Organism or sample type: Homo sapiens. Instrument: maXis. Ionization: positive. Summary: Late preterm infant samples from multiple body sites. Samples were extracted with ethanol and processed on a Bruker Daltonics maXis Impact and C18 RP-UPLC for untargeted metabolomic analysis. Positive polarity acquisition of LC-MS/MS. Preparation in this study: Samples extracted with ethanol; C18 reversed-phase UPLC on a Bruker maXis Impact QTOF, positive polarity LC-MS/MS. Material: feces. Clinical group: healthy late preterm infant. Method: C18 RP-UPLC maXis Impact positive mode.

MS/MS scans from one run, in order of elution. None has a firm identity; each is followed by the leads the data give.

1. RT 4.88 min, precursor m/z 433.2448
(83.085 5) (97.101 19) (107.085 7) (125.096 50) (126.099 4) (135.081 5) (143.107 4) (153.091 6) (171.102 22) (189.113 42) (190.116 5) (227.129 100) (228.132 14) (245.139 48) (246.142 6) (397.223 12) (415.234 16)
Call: Reads as magnesium adduct ion (MgC18H39N3O5S+). (p = 0.54)

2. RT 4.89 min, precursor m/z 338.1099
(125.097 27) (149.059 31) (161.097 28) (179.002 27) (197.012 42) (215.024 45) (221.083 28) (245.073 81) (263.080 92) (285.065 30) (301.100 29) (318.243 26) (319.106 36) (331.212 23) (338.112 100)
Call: Ion formula probably C18H18NaO5+. What was isolated is the M+1 isotope of that ion.

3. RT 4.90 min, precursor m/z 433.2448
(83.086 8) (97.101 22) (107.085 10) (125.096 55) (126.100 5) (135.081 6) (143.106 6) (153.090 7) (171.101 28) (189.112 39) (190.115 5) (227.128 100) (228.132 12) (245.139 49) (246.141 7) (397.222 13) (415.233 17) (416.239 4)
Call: Reads as magnesium adduct ion (MgC18H39N3O5S+). (p = 0.54)

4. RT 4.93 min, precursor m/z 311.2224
(81.072 8)(C6H9+) (91.054 7)(C7H7+) (93.067 5) (95.086 9)(C7H11+) (97.100 8)(C7H13+) (105.034 48)(C7H5O+) (105.070 7)(C8H9+) (107.085 9)(C8H11+) (109.063 6)(C7H9O+) (109.100 9)(C8H13+) (111.044 6)(C6H7O2+) (117.070 6)(C9H9+ loss of C9H22O4) (121.100 8)(C9H13+ loss of C9H18O4) (123.083 7) (133.101 10)(C10H13+ loss of C8H18O4) (135.081 6)(C9H11O+ loss of C9H20O3) (145.102 5)(C11H13+ loss of C7H18O4) (149.060 100)(C9H9O2+ loss of C9H22O2) (149.098 6) (153.093 6) (163.113 7)(C11H15O+ loss of C7H16O3) (165.126 5)(C11H17O+ loss of C7H14O3) (177.130 6) (197.014 13) (215.027 10) (291.194 6) (293.215 10) (309.208 8)
Call: Ion formula probably C18H31O4+. (p = 0.82)

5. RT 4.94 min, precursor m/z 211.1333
(77.039 9)(C6H5+ loss of C6H14O3) (95.049 18)(C6H7O+ loss of C6H12O2) (105.034 100)(C7H5O+ loss of C5H14O2) (105.067 4) (106.039 6) (149.060 56)(C9H9O2+ loss of C3H10O) (150.063 6)
Call: Likely formula C12H18O3 ([M+H]+, ion C12H19O3+). (p = 0.85)

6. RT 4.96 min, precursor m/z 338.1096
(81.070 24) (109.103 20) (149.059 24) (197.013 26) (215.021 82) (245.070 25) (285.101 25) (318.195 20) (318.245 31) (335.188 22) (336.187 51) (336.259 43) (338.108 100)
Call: Ion formula probably C18H18NaO5+. What was isolated is the M+1 isotope of that ion.

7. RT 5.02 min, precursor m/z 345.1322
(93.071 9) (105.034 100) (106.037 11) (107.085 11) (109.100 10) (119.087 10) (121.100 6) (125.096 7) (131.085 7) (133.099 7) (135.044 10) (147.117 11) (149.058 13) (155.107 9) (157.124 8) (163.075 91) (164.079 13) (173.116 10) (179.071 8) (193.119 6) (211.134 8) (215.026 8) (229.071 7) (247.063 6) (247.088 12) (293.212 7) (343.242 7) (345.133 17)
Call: Fragments with one fitting formula: 157.124 C9H17O2+, 93.071 C7H9+. Formula: undetermined. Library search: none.

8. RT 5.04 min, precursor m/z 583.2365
(117.070 4)(C9H9+) (131.085 5) (143.086 21)(C11H11+) (144.089 4) (159.118 10)(C12H15+) (183.115 4) (201.128 28)(C14H17O+) (202.131 6) (219.140 4)(C14H19O2+) (223.113 4)(C16H15O+) (261.106 4) (261.152 4) (267.158 4) (283.131 7) (343.153 13)(C18H24NaO5+) (387.209 4) (388.209 3) (403.175 26)(C20H28NaO7+ loss of C6H12O6) (404.176 7) (463.194 47) (464.200 13) (523.216 79) (524.221 19) (525.230 5) (558.018 4) (580.353 8) (581.362 7) (583.236 100)(C26H40NaO13+ (precursor))
Call: Ion formula probably C26H40NaO13+. (p = 0.58)

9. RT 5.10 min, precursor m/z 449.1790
(105.034 2)(C7H5O+) (105.069 2)(C8H9+) (107.086 3)(C8H11+) (121.103 3)(C9H13+) (133.065 52)(C9H9O+) (134.067 2) (149.059 5) (179.001 5) (189.115 3) (191.102 3)(C10H16NaO2+) (197.010 3)(C8H5O6+) (209.078 3) (215.025 6) (227.130 2)(C12H19O4+) (229.070 11) (230.077 3) (231.054 2) (233.079 3) (241.146 2)(C13H21O4+) (243.155 2)(C11H24NaO4+) (245.140 2)(C12H21O5+) (261.105 4) (271.204 3) (333.096 12)(C15H18NaO7+ loss of C6H12O2) (334.099 4) (447.234 11) (447.279 8) (449.178 100)(C21H30NaO9+ (precursor))
Call: Ion formula probably C21H30NaO9+. This scan alone may not settle the call. (p = 0.72)

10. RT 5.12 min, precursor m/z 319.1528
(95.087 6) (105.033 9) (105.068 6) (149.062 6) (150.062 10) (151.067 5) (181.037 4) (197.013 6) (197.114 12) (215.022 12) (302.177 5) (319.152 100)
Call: Likely formula C16H24O5 ([M+Na]+, ion C16H24NaO5+).

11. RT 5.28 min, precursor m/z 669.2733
(143.077 3) (169.101 10)(C13H13+) (170.104 3) (185.133 3)(C14H17+) (227.143 22)(C16H19O+) (228.147 4) (287.166 3)(C18H23O3+) (309.150 3)(C20H21O3+) (337.105 38) (337.197 4) (338.107 8) (347.187 5)(C20H27O5+) (353.099 41) (353.197 9) (354.104 7) (369.165 9)(C20H26NaO5+) (371.182 3) (387.170 5) (429.188 10)(C22H30NaO7+) (489.206 13)(C24H34NaO9+ loss of C6H12O6) (490.211 4) (549.230 29) (550.232 8) (609.164 3) (609.252 65)(C28H42NaO13+ loss of C2H4O2) (610.255 20) (669.273 100)(C30H46NaO15+ (precursor))
Call: Ion formula probably C30H46NaO15+. (p = 0.69)

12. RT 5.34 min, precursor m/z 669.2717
(95.049 2)(C6H7O+) (143.085 4) (169.101 8)(C13H13+) (209.129 3) (227.143 24)(C16H19O+) (228.148 5) (287.165 6)(C18H23O3+) (309.144 4) (337.114 2) (338.109 2) (353.196 4) (369.170 5)(C20H26NaO5+) (371.210 4)(C19H31O7+) (429.187 9)(C22H30NaO7+) (489.208 12)(C24H34NaO9+ loss of C6H12O6) (490.216 4) (549.228 25) (550.234 10) (551.234 5) (609.251 55)(C28H42NaO13+ loss of C2H4O2) (610.256 23) (611.260 3) (667.332 3) (669.272 100)(C30H46NaO15+ (precursor))
Call: Likely formula C30H46O15 ([M+Na]+, ion C30H46NaO15+). This scan alone may not settle the call. (p = 0.71)

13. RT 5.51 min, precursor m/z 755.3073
(195.117 4)(C15H15+) (253.157 12) (254.164 4) (313.180 7) (373.204 2) (395.183 2) (455.204 4)(C24H32NaO7+) (515.224 6)(C26H36NaO9+) (575.247 9)(C28H40NaO11+ loss of C6H12O6) (576.247 2) (635.263 20) (636.271 7) (695.289 43) (696.289 17) (697.295 3) (755.308 100)(C34H52NaO17+ (precursor))
Call: Ion formula probably C34H52NaO17+. (p = 0.67)

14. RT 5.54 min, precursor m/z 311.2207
(83.050 5)(C5H7O+) (91.054 6)(C7H7+) (93.068 14)(C7H9+) (95.086 5)(C7H11+) (105.033 48)(C7H5O+) (105.069 4)(C8H9+) (109.101 10)(C8H13+) (111.080 6)(C7H11O+) (121.064 5)(C8H9O+ loss of C10H22O3) (121.099 7)(C9H13+ loss of C9H18O4) (123.080 6)(C8H11O+ loss of C10H20O3) (127.111 7)(C8H15O+ loss of C10H16O3) (133.101 10)(C10H13+ loss of C8H18O4) (135.115 7)(C10H15+ loss of C8H16O4) (147.115 5)(C11H15+ loss of C7H16O4) (149.059 100)(C9H9O2+ loss of C9H22O2) (149.094 5)(C10H13O+ loss of C8H18O3) (149.134 6)(C11H17+ loss of C7H14O4) (156.012 6) (159.116 6)(C12H15+ loss of C6H16O4) (161.095 9)(C11H13O+ loss of C7H18O3) (175.113 7) (203.105 11) (215.019 7) (247.137 4) (275.200 9)(C18H27O2+ loss of 2 H2O) (309.169 6) (309.204 8)
Call: Ion formula probably C18H31O4+. (p = 0.82)

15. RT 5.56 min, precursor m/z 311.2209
(81.069 11)(C6H9+) (93.072 9)(C7H9+) (95.049 7)(C6H7O+) (95.085 9)(C7H11+) (97.063 9)(C6H9O+) (105.033 56)(C7H5O+) (105.072 6) (109.099 13) (111.078 8) (117.069 9)(C9H9+ loss of C9H22O4) (119.085 7)(C9H11+ loss of C9H20O4) (121.062 6) (121.100 9)(C9H13+ loss of C9H18O4) (125.094 7) (135.115 6) (147.078 6) (147.119 6) (149.059 100)(C9H9O2+ loss of C9H22O2) (149.096 8)(C10H13O+ loss of C8H18O3) (159.117 7)(C12H15+ loss of C6H16O4) (175.110 6) (193.158 6)(C13H21O+ loss of C5H10O3) (197.013 6) (203.105 11) (215.024 11) (247.134 10) (275.205 7) (309.204 20)
Call: Likely formula C18H30O4 ([M+H]+, ion C18H31O4+). (p = 0.70)

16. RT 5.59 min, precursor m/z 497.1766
(89.060 3)(C4H9O2+) (121.101 3)(C9H13+) (125.097 3)(C8H13O+) (129.051 7)(C4H10NaO3+) (133.102 3)(C10H13+) (147.113 3) (149.059 3) (177.124 4)(C10H18NaO+) (187.118 3) (197.012 3) (215.020 7)(C8H7O7+) (233.076 12)(C11H14NaO4+) (261.108 28)(C13H18NaO4+) (267.056 4) (277.066 11)(C12H14NaO6+) (297.124 3) (321.242 3) (375.140 4) (381.088 4) (495.249 4) (495.285 6) (497.177 100)(C25H30NaO9+ (precursor))
Call: Likely formula C25H30O9 ([M+Na]+, ion C25H30NaO9+). Likely class: Benzene and substituted derivatives. This scan alone may not settle the call. (p = 0.86)

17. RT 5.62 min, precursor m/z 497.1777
(109.065 1)(C7H9O+) (133.084 2) (177.094 1) (215.021 2) (231.095 1) (233.078 9) (241.043 1) (261.109 11) (263.079 2) (267.051 2)(C12H11O7+) (277.067 2)(C12H14NaO6+) (285.064 3) (369.197 1) (375.143 1) (381.094 10)(C19H18NaO7+ loss of C6H12O2) (382.095 2) (495.290 3) (497.177 100)(C25H30NaO9+ (precursor))
Call: Likely formula C25H30O9 ([M+Na]+, ion C25H30NaO9+). Likely class: Benzene and substituted derivatives. This scan alone may not settle the call. (p = 0.86)

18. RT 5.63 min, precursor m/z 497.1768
(105.033 1)(C7H5O+) (147.116 1)(C11H15+) (149.058 2) (157.080 3) (215.021 2)(C8H7O7+) (233.078 10) (261.109 12) (267.054 2) (285.065 2) (305.098 3)(C14H18NaO6+ loss of C11H12O3) (353.199 1) (381.093 10)(C19H18NaO7+ loss of C6H12O2) (382.097 1) (494.293 1) (495.282 2) (497.177 100)(C25H30NaO9+ (precursor))
Call: Likely formula C25H30O9 ([M+Na]+, ion C25H30NaO9+). Likely class: Benzene and substituted derivatives. This scan alone may not settle the call. (p = 0.86)

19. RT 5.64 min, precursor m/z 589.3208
(97.101 10)(C7H13+) (125.095 28)(C8H13O+) (139.075 6)(C8H11O2+) (153.091 14)(C9H13O2+) (157.085 16)(C8H13O3+) (171.101 23)(C9H15O3+) (175.095 11)(C8H15O4+) (189.111 39)(C9H17O4+) (213.111 40)(C11H17O4+) (227.128 100)(C12H19O4+) (228.130 9) (245.138 12)(C12H21O5+) (353.196 5)(C19H29O6+) (365.193 9)(C20H29O6+) (379.212 6)(C21H31O6+) (383.206 49)(C20H31O7+) (384.212 14) (397.221 20)(C21H33O7+ loss of C8H16O5) (398.221 5) (401.217 55)(C20H33O8+ loss of C9H16O4) (402.219 11) (415.232 23)(C21H35O8+ loss of C8H14O4) (416.237 6) (535.290 8)(C29H43O9+ loss of 3 H2O) (553.301 15)(C29H45O10+ loss of 2 H2O) (554.306 5) (571.309 21)(C29H47O11+ loss of H2O) (572.313 6)
Call: Ion formula probably C29H49O12+.
